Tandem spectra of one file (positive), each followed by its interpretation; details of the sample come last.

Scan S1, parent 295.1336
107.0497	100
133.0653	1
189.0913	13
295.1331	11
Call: C19H19O3+; most likely C19H18O3 as [M+H]+. No structure assigned. Confidence 0.78. Retention 174 s.
Assigned peaks: 107.0497 C7H7O+ | 189.0913 C12H13O2+ | 295.1331 C19H19O3+ precursor
Ranked candidates: 46% 1,7-bis(4-hydroxyphenyl)hepta-4E-6E-dien-3-one, O=C(C=CC=Cc1ccc(O)cc1)CCc1ccc(O)cc1 as [M+H]+ | 7% Tetrahydrobisdemethoxydiferuloylmethane, O=C(CCc1ccc(O)cc1)CC(=O)CCc1ccc(O)cc1 as [M+H-H2O]+ | 3% 7-(4-hydroxyphenyl)-1-phenylhept-1-ene-3,5-dione, O=C(C=Cc1ccccc1)CC(=O)CCc1ccc(O)cc1 as [M+H]+ | 44% something else

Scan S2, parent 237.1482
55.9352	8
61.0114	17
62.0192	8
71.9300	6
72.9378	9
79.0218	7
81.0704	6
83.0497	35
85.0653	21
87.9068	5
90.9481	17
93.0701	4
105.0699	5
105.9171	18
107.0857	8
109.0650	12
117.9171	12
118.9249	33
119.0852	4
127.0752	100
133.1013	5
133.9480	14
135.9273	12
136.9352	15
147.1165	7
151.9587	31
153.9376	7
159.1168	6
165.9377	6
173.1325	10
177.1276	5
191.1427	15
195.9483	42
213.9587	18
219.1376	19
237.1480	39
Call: C14H21O3+; most likely C14H20O3 as [M+H]+. No structure assigned. Retention 142 s.

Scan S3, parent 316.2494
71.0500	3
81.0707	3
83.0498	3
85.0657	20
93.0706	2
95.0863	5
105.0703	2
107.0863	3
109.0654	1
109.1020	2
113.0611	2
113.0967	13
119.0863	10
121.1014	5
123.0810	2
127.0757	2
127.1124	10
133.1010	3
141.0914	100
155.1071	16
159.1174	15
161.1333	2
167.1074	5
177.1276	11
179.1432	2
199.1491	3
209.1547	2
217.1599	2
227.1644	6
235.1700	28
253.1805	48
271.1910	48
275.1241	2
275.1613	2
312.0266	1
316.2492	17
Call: Tentative composition C17H34NO4+. Confidence 0.53. Retention 148 s.
Assigned peaks: 85.0657 C5H9O+ | 95.0863 C7H11+ | 113.0967 C7H13O+ | 119.0863 C9H11+ | 121.1014 C9H13+ | 127.1124 C8H15O+ | 141.0914 C8H13O2+ | 155.1071 C9H15O2+ | 159.1174 C12H15+ | 167.1074 C10H15O2+ | 227.1644 C13H23O3+ | 235.1700 C15H23O2+ | 253.1805 C15H25O3+ | 271.1910 C15H27O4+ | 316.2492 C17H34NO4+ precursor

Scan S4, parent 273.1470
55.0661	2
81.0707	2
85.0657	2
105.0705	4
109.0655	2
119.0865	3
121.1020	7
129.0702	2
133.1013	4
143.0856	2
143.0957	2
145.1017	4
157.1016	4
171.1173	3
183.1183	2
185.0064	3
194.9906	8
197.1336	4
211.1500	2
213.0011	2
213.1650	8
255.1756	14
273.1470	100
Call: Tentative composition C15H22NaO3+. This ion alone may not settle the call. Confidence 0.82. Retention 147 s.
Assigned peaks: 81.0707 C6H9+ | 85.0657 C5H9O+ | 105.0705 C8H9+ | 109.0655 C7H9O+ | 119.0865 C9H11+ | 121.1020 C9H13+ | 129.0702 C10H9+ | 133.1013 C10H13+ | 143.0856 C11H11+ | 145.1017 C11H13+ | 157.1016 C12H13+ | 171.1173 C13H15+ | 183.1183 C14H15+ | 197.1336 C15H17+ | 273.1470 C15H22NaO3+ precursor

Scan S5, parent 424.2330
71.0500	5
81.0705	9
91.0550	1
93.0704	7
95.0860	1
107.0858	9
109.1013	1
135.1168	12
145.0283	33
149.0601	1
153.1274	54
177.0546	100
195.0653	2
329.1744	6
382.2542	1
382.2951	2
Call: Tentative composition C22H34NO7+. Confidence 0.84. Retention 201 s.
Assigned peaks: 71.0500 C4H7O+ | 81.0705 C6H9+ | 93.0704 C7H9+ | 107.0858 C8H11+ | 135.1168 C10H15+ | 145.0283 C9H5O2+ | 153.1274 C10H17O+ | 177.0546 C10H9O3+ | 329.1744 C20H25O4+

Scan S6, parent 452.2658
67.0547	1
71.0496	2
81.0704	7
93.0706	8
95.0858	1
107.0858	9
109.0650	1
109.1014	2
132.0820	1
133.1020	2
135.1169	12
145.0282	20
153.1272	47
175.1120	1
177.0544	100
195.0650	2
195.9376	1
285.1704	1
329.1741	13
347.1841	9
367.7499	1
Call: Tentative composition C24H38NO7+. Confidence 0.73. Retention 194 s.
Assigned peaks: 81.0704 C6H9+ | 93.0706 C7H9+ | 107.0858 C8H11+ | 135.1169 C10H15+ | 145.0282 C9H5O2+ | 153.1272 C10H17O+ | 177.0544 C10H9O3+ | 347.1841 C20H27O5+

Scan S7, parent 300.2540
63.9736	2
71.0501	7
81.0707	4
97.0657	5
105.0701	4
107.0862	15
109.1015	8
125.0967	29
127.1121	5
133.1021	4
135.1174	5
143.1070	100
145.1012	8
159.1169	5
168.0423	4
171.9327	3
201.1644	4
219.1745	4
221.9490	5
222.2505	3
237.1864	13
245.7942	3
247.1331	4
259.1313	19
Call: Tentative composition C17H34NO3+. Confidence 0.71. Retention 152 s.
Assigned peaks: 71.0501 C4H7O+ | 81.0707 C6H9+ | 97.0657 C6H9O+ | 107.0862 C8H11+ | 109.1015 C8H13+ | 125.0967 C8H13O+ | 127.1121 C8H15O+ | 133.1021 C10H13+ | 135.1174 C10H15+ | 143.1070 C8H15O2+ | 145.1012 C11H13+ | 159.1169 C12H15+ | 201.1644 C15H21+ | 219.1745 C15H23O+ | 237.1864 C15H25O2+

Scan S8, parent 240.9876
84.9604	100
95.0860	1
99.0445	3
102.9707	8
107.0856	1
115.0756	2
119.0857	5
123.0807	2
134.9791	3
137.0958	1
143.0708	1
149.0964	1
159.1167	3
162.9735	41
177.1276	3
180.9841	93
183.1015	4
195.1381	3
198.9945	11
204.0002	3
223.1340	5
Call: Likely inorganic or metal-containing ion. Confidence 0.80. Retention 136 s.

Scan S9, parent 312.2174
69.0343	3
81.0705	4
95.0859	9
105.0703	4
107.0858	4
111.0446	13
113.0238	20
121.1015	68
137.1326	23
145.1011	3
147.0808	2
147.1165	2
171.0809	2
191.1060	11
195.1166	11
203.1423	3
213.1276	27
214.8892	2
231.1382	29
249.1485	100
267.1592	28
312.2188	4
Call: Tentative composition C17H30NO4+. Confidence 0.76. Retention 164 s.
Assigned peaks: 95.0859 C7H11+ | 105.0703 C8H9+ | 111.0446 C6H7O2+ | 113.0238 C5H5O3+ | 121.1015 C9H13+ | 137.1326 C10H17+ | 195.1166 C15H15+ | 213.1276 C15H17O+ | 231.1382 C15H19O2+ | 249.1485 C15H21O3+ | 267.1592 C15H23O4+ | 312.2188 C17H30NO4+ precursor

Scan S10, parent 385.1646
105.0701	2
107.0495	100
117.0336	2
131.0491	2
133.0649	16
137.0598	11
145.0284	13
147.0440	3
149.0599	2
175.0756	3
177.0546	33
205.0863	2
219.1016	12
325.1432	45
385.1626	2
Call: Tentative composition C22H25O6+. Confidence 0.64. Retention 177 s.
Assigned peaks: 107.0495 C7H7O+ | 133.0649 C9H9O+ | 137.0598 C8H9O2+ | 145.0284 C9H5O2+ | 177.0546 C10H9O3+ | 219.1016 C13H15O3+ | 325.1432 C20H21O4+ | 385.1626 C22H25O6+ precursor

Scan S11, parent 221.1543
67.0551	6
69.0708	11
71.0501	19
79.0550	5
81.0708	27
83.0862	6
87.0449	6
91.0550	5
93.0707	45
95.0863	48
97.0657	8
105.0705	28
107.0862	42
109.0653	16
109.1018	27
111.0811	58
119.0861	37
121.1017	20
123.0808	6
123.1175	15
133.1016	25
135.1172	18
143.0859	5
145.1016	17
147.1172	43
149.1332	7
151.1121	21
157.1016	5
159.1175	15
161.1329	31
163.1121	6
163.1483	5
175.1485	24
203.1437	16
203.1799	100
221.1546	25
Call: Ion formula C14H21O2+; adduct and structure open. Confidence 1.00. Retention 184 s.
Assigned peaks: 67.0551 C5H7+ | 69.0708 C5H9+ | 71.0501 C4H7O+ | 79.0550 C6H7+ | 81.0708 C6H9+ | 83.0862 C6H11+ | 87.0449 C4H7O2+ | 91.0550 C7H7+ | 93.0707 C7H9+ | 95.0863 C7H11+ | 97.0657 C6H9O+ | 105.0705 C8H9+ | 107.0862 C8H11+ | 109.0653 C7H9O+ | 109.1018 C8H13+ | 111.0811 C7H11O+ | 119.0861 C9H11+ | 121.1017 C9H13+ | 123.0808 C8H11O+ | 123.1175 C9H15+ | 133.1016 C10H13+ | 135.1172 C10H15+ | 143.0859 C11H11+ | 145.1016 C11H13+ | 147.1172 C11H15+ | 149.1332 C11H17+ | 151.1121 C10H15O+ | 157.1016 C12H13+ | 159.1175 C12H15+ | 161.1329 C12H17+ | 163.1121 C11H15O+ | 163.1483 C12H19+ | 175.1485 C13H19+ | 203.1437 C14H19O+ | 221.1546 C14H21O2+ precursor

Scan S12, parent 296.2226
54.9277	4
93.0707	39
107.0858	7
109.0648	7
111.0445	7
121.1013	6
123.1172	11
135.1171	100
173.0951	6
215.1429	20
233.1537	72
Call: Tentative composition C17H30NO3+. Confidence 0.83. Retention 158 s.
Assigned peaks: 93.0707 C7H9+ | 107.0858 C8H11+ | 109.0648 C7H9O+ | 111.0445 C6H7O2+ | 121.1013 C9H13+ | 123.1172 C9H15+ | 135.1171 C10H15+ | 215.1429 C15H19O+ | 233.1537 C15H21O2+

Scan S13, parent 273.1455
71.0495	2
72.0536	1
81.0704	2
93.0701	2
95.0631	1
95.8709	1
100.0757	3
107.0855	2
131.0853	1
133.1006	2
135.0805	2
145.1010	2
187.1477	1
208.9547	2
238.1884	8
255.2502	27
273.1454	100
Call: Ion formula C15H22NaO3+; adduct and structure open. This ion alone may not settle the call. Retention 203 s.

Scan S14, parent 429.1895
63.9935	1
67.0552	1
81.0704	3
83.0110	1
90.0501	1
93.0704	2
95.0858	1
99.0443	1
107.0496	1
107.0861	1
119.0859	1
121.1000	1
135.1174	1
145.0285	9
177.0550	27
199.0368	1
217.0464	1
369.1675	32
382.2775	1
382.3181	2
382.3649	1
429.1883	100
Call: Mass differences fit C2H4O2 to 369.1675. Small ions: 93.0704 C7H9+, 81.0704 C6H9+. Formula candidates: C22H30NaO7+ 0.13. Retention 194 s.

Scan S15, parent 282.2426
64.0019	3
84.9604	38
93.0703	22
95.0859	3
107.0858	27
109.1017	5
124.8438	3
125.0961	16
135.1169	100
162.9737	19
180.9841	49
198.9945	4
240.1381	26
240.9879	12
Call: Tentative composition C17H32NO2+. Confidence 0.82. Retention 199 s.
Assigned peaks: 93.0703 C7H9+ | 107.0858 C8H11+ | 109.1017 C8H13+ | 125.0961 C8H13O+ | 135.1169 C10H15+

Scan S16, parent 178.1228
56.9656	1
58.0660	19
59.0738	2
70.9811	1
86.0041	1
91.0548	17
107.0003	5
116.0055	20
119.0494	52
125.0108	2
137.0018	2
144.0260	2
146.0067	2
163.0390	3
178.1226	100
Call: C11H16NO+; most likely C11H16NO as [M]+. No structure assigned. Confidence 0.78. Retention 141 s.
Assigned peaks: 58.0660 C3H8N+ | 91.0548 C7H7+ | 119.0494 C8H7O+ | 178.1226 C11H16NO+ precursor
Ranked candidates for C11H16NO [M]+: 38% (2-formylphenyl)methyl-trimethylazanium, C[N+](C)(C)Cc1ccccc1C=O | 16% (3-formylphenyl)methyl-trimethylazanium, C[N+](C)(C)Cc1cccc(C=O)c1 | 14% trimethyl(phenacyl)azanium, C[N+](C)(C)CC(=O)c1ccccc1 | 6% (4-formylphenyl)methyl-trimethylazanium, C[N+](C)(C)Cc1ccc(C=O)cc1 | 26% something else

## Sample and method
Source: Globba schomburgkii
Mass spectrometer: Q Exactive
Method: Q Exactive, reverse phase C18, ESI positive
Material: leaves
Extract: ethyl acetate (100%)
Project: sdiv ecometabolomics toydataset
Tags: ecometabolomics
